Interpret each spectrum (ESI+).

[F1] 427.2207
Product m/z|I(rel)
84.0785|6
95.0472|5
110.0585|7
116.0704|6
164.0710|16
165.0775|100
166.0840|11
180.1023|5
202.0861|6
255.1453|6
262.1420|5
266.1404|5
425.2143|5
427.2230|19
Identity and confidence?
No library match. Formula: undetermined. By mass alone: 116.0704 C5H10NO2+, 84.0785 C5H10N+. Eluted at 2.8 min.

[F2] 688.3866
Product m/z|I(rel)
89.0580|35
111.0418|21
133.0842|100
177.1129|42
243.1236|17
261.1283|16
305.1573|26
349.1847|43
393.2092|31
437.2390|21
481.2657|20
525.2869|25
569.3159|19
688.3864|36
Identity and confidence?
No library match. Tentative formulas, best first: C34H58NO13+ 0.14. By mass alone: 89.0580 C4H9O2+. Possible markers: 89.0580 (polyethylene glycol unit). Eluted at 4.0 min.

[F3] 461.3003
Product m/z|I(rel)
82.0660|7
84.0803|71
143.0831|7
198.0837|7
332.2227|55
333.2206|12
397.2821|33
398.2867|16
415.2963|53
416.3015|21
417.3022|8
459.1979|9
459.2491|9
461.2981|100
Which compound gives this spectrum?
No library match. Formula: undetermined. Losses from the precursor: CH2O2 + H2O to 397.2821. By mass alone: 84.0803 C5H10N+, 82.0660 C5H8N+. Possible markers: 84.0803 (lysine or pipecolate immonium). Eluted at 3.3 min.

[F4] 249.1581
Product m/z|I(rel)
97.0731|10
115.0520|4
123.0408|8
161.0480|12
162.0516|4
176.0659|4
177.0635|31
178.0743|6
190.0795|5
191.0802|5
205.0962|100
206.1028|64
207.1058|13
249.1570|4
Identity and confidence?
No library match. Tentative formulas, best first: C14H21N2O2+ 0.35. Eluted at 2.8 min.

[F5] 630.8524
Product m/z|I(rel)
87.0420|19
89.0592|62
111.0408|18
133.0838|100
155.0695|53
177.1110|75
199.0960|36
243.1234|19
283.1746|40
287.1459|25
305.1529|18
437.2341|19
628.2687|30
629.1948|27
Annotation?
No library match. Formula: undetermined. By mass alone: 89.0592 C4H9O2+, 87.0420 C4H7O2+. Possible markers: 89.0592 (polyethylene glycol unit). Eluted at 3.9 min.

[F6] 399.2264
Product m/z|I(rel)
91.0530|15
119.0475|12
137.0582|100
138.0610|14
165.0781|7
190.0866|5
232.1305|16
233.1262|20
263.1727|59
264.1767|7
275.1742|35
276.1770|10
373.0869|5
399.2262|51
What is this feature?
C23H31N2O4+; most likely C23H30N2O4 as [M+H]+. No structure assigned. Eluted at 3.6 min.
Fragment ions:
  91.0530 C7H7+
  119.0475 C8H7O+
  137.0582 C8H9O2+
  232.1305 C14H18NO2+
  233.1262 C13H17N2O2+
  263.1727 C15H23N2O2+
  399.2262 C23H31N2O4+ (precursor)

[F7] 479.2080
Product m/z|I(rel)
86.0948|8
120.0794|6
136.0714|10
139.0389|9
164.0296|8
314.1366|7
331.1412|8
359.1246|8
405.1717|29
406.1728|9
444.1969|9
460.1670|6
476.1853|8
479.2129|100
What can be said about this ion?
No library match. Formula: undetermined. By mass alone: 86.0948 C5H12N+. Possible markers: 86.0948 (leucine or isoleucine immonium). Eluted at 2.7 min.

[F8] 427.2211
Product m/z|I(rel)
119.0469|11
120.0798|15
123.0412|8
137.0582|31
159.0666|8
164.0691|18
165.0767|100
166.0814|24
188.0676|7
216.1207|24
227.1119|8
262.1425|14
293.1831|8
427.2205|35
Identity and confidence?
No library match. Tentative formulas, best first: C24H31N2O5+ 0.27. By mass alone: 120.0798 C8H10N+. Eluted at 3.4 min.

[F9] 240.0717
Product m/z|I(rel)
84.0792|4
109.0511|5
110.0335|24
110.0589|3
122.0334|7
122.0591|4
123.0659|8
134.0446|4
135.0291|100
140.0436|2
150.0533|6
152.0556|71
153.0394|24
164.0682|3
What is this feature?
Likely 9-Carboxymethoxymethylguanine, Nc1nc2c(ncn2COCC(=O)O)c(=O)[nH]1 (C8H9N5O4, [M+H]+). Class: Imidazopyrimidines. Eluted at 0.3 min.
Candidates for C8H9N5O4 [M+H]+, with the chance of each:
  78% 9-Carboxymethoxymethylguanine, Nc1nc2c(ncn2COCC(=O)O)c(=O)[nH]1
  4% 2-[[(6-oxo-1,7-dihydropurin-2-yl)amino]methoxy]acetic acid, O=C(O)COCNc1nc2nc[nH]c2c(=O)[nH]1
  18% not listed
Fragment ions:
  110.0335 C4H4N3O+
  122.0334 C5H4N3O+
  123.0659 C5H7N4+
  135.0291 C5H3N4O+
  152.0556 C5H6N5O+ protonated guanine
  153.0394 C5H5N4O2+ (loss of C3H5NO2)

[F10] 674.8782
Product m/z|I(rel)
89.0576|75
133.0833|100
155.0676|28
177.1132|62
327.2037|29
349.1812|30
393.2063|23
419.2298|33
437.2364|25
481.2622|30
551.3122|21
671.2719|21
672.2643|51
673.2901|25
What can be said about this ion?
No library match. Formula: undetermined. By mass alone: 89.0576 C4H9O2+. Possible markers: 89.0576 (polyethylene glycol unit). Eluted at 3.9 min.

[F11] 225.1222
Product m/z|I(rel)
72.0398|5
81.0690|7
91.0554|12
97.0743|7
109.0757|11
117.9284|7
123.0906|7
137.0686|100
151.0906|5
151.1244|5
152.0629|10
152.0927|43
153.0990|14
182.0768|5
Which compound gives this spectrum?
Tentative composition C11H17N2O3+. Eluted at 3.3 min.
Fragment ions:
  81.0690 C6H9+
  97.0743 C5H9N2+
  109.0757 C6H9N2+
  123.0906 C7H11N2+
  137.0686 C7H9N2O+ (loss of C4H8O2)

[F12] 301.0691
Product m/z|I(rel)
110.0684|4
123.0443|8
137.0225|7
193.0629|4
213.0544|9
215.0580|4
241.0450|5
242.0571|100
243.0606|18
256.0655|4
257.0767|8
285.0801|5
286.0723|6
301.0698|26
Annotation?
Tentative composition C16H13O6+. Eluted at 3.2 min.
Fragment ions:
  123.0443 C7H7O2+
  137.0225 C7H5O3+
  213.0544 C13H9O3+ (loss of C3H4O3)
  241.0450 C14H9O4+ (loss of C2H4O2)
  257.0767 C15H13O4+ (loss of CO2)
  301.0698 C16H13O6+ (precursor)

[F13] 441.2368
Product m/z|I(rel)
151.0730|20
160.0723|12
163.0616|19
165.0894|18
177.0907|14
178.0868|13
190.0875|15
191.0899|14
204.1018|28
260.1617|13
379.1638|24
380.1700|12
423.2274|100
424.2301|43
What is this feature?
Tentative composition C25H33N2O5+. Eluted at 4.0 min.
Candidates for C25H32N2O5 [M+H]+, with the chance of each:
  47% Ifetroban, CCCCCNC(=O)c1coc(C2C3CCC(O3)C2Cc2ccccc2CCC(=O)O)n1
  53% not listed
Fragment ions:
  151.0730 C9H11O2+
  165.0894 C10H13O2+
  177.0907 C11H13O2+
  191.0899 C8H15O5+
  204.1018 C12H14NO2+
  260.1617 C16H22NO2+
  379.1638 C22H23N2O4+ (loss of C3H10O)
  423.2274 C25H31N2O4+ (loss of H2O)

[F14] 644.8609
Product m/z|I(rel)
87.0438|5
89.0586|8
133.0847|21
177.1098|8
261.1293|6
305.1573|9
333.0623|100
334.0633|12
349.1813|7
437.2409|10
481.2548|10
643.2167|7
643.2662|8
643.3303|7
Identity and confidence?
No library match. Formula: undetermined. By mass alone: 89.0586 C4H9O2+, 87.0438 C4H7O2+. Eluted at 3.9 min.

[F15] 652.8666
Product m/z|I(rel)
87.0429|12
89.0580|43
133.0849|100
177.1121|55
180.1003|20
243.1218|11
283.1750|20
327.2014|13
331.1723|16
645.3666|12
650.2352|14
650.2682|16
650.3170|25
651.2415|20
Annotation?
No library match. Formula: undetermined. By mass alone: 89.0580 C4H9O2+, 87.0429 C4H7O2+. Possible markers: 89.0580 (polyethylene glycol unit). Eluted at 3.9 min.

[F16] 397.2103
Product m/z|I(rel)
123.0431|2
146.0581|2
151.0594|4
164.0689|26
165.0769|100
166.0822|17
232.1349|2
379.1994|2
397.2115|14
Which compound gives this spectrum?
Tentative composition C23H29N2O4+. Eluted at 3.4 min.
Fragment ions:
  164.0689 C9H10NO2+
  397.2115 C23H29N2O4+ (precursor)

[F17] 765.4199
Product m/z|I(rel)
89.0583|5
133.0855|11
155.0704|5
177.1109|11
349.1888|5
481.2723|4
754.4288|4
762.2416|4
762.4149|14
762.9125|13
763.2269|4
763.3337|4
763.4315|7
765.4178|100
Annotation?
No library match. Formula: undetermined. By mass alone: 89.0583 C4H9O2+. Possible markers: 89.0583 (polyethylene glycol unit). Eluted at 4.0 min.

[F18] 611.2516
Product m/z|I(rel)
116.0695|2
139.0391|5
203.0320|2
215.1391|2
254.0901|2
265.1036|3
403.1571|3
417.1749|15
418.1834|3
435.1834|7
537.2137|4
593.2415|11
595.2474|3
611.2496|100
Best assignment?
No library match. Tentative formulas, best first: C39H35N2O5+ 0.59; C31H39N4O7S+ 0.12. The first would be C39H34N2O5 as [M+H]+. Assuming C39H35N2O5+: fragments: 593.2415 C39H33N2O4+, 537.2137 C36H29N2O3+, 417.1749 C25H25N2O4+, 403.1571 C24H23N2O4+, 265.1036 C14H17O5+, 203.0320 C11H7O4+, 139.0391 C7H7O3+, 116.0695 C5H10NO2+. Eluted at 3.0 min.

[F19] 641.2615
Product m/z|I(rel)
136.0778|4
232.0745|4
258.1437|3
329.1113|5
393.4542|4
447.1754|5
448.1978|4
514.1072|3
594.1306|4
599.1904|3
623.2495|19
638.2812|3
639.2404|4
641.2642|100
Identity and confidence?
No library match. Tentative formulas, best first: C30H42N4NaO8S+ 0.08. Losses from the precursor: H2O to 623.2495. Eluted at 2.8 min.

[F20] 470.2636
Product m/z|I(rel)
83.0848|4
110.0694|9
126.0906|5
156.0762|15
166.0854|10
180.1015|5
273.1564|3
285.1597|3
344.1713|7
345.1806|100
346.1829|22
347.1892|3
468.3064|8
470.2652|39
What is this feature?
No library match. Tentative formulas, best first: C26H36N3O5+ 0.24. Eluted at 4.0 min.

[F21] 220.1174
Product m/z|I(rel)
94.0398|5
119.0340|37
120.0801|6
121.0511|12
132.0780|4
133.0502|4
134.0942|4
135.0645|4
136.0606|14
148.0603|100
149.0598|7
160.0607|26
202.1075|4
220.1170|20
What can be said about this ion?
Tentatively Zeatin, CC(=CCNc1nc[nH]c2ncnc1-2)CO (C10H13N5O, [M+H]+). Class: Imidazopyrimidines. Eluted at 0.3 min.
Candidates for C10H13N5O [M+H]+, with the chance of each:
  56% Zeatin, CC(=CCNc1nc[nH]c2ncnc1-2)CO
  9% 3-ethyl-1-(7H-purin-6-yl)azetidin-3-ol, CCC1(O)CN(c2ncnc3nc[nH]c23)C1
  35% not listed
Fragment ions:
  94.0398 C4H4N3+
  119.0340 C5H3N4+
  120.0801 C8H10N+
  135.0645 C6H7N4+ (loss of C4H7NO)
  136.0606 C5H6N5+ (loss of C5H8O)
  148.0603 C6H6N5+ (loss of C4H8O)
  160.0607 C7H6N5+ (loss of C3H8O)
  202.1075 C10H12N5+ (loss of H2O)
  220.1170 C10H14N5O+ (precursor)

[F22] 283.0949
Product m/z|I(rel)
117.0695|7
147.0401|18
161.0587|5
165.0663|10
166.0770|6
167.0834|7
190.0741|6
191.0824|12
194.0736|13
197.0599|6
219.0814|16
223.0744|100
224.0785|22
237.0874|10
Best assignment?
C17H15O4+; most likely C17H14O4 as [M+H]+. No structure assigned. Eluted at 3.6 min.
Fragment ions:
  117.0695 C9H9+
  161.0587 C10H9O2+
  167.0834 C13H11+
  191.0824 C15H11+ (loss of C2H4O4)
  197.0599 C13H9O2+ (loss of C4H6O2)
  223.0744 C15H11O2+ (loss of C2H4O2)
  237.0874 C16H13O2+ (loss of CH2O2)

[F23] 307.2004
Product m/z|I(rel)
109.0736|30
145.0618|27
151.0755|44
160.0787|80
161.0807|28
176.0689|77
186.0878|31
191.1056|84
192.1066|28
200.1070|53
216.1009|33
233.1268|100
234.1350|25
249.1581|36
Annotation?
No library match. Formula: undetermined. Eluted at 3.0 min.

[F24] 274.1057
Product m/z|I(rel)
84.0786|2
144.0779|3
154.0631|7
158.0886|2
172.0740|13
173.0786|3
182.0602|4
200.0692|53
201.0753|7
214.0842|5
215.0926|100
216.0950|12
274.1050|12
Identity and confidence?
C15H16NO4+; most likely C15H15NO4 as [M+H]+. No structure assigned. Eluted at 0.4 min.
Fragment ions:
  154.0631 C11H8N+
  172.0740 C11H10NO+
  200.0692 C12H10NO2+ (loss of C3H6O2)
  214.0842 C13H12NO2+ (loss of C2H4O2)
  274.1050 C15H16NO4+ (precursor)

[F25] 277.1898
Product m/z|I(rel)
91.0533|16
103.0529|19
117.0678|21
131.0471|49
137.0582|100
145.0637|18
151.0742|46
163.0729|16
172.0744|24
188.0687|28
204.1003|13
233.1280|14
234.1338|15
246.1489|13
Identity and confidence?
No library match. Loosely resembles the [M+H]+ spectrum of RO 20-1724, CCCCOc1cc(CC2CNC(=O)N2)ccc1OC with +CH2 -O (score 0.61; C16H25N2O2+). Tentative formulas, best first: C16H25N2O2+ 0.36. Eluted at 3.5 min.

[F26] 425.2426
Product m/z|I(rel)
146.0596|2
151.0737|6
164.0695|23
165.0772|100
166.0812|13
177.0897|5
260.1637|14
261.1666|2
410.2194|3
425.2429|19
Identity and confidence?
Tentative composition C25H33N2O4+. Eluted at 4.0 min.
Fragment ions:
  151.0737 C9H11O2+
  164.0695 C9H10NO2+
  177.0897 C11H13O2+
  260.1637 C16H22NO2+
  425.2429 C25H33N2O4+ (precursor)

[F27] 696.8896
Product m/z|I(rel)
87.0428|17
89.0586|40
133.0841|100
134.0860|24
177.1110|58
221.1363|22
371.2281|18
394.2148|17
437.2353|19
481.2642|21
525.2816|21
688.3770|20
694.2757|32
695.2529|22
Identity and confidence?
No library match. Formula: undetermined. By mass alone: 89.0586 C4H9O2+, 87.0428 C4H7O2+. Possible markers: 89.0586 (polyethylene glycol unit). Eluted at 4.0 min.

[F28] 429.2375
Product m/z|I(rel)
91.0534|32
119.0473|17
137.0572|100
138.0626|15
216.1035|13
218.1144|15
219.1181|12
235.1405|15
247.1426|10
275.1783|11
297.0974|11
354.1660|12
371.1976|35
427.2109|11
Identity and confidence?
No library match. Formula: undetermined. Eluted at 3.4 min.

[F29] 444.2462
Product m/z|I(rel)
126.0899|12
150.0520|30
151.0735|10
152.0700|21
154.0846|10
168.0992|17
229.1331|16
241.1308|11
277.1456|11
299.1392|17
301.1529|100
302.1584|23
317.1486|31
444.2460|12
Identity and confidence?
Tentative composition C24H34N3O5+. Eluted at 3.7 min.
Fragment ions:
  126.0899 C7H12NO+
  150.0520 C8H8NO2+
  151.0735 C9H11O2+
  152.0700 C8H10NO2+
  154.0846 C8H12NO2+
  168.0992 C9H14NO2+
  229.1331 C14H17N2O+
  241.1308 C15H17N2O+
  444.2460 C24H34N3O5+ (precursor)

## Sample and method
Organism or sample type: Homo sapiens
MS platform: maXis
Preparation in this study: Fecal extracts analysed by C18 reversed-phase UHPLC coupled to a high-resolution Q-Exactive mass spectrometer.
This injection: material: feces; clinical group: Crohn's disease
Data set: IBD Severity Part 2 Human Samples
